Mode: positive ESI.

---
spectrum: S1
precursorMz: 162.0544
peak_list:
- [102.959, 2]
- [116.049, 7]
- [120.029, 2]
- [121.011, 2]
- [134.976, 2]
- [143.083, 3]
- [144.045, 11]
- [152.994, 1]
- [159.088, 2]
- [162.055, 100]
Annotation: [M+H]+ of C9H7NO2; best candidate, uncertain: 2,8-Quinolinediol, O=c1ccc2cccc(O)c2[nH]1. (p = 0.56). Eluted at 2.1 min.
Annotated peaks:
  m/z 116.049 C8H6N+ loss of CH2O2
  m/z 144.045 C9H6NO+ loss of H2O
  m/z 162.055 C9H8NO2+ precursor
Candidates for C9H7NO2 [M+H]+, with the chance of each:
  2,8-Quinolinediol, O=c1ccc2cccc(O)c2[nH]1, p=0.56
  5-hydroxy-1H-quinolin-2-one, O=c1ccc2c(O)cccc2[nH]1, p=0.03
  3-hydroxy-1H-quinolin-2-one, O=c1[nH]c2ccccc2cc1O, p=0.03
  not listed, p=0.38

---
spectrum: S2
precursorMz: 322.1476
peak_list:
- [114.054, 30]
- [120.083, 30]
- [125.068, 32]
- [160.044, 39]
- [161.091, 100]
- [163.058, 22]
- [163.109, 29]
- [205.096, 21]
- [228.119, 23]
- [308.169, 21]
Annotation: No formula scored well. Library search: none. Eluted at 1.9 min.

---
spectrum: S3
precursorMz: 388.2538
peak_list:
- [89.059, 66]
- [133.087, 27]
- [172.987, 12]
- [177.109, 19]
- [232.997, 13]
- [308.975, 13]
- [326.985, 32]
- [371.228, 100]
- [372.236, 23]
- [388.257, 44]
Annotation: [M+NH4]+ of C16H34O9, probably Octaethylene glycol, OCCOCCOCCOCCOCCOCCOCCOCCO. (p = 0.82). Eluted at 2.0 min.
Annotated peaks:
  m/z 89.059 C4H9O2+
  m/z 133.087 C6H13O3+
  m/z 371.228 C16H35O9+ loss of NH3
  m/z 388.257 C16H38NO9+ precursor
Candidates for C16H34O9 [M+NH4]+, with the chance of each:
  Octaethylene glycol, OCCOCCOCCOCCOCCOCCOCCOCCO, p=0.82
  not listed, p=0.18

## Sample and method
Species: Mus musculus
Acquired on: maXis
This injection: health: autism spectrum disorder model
Data set: CalTech murine model autism study 1st set
Keywords: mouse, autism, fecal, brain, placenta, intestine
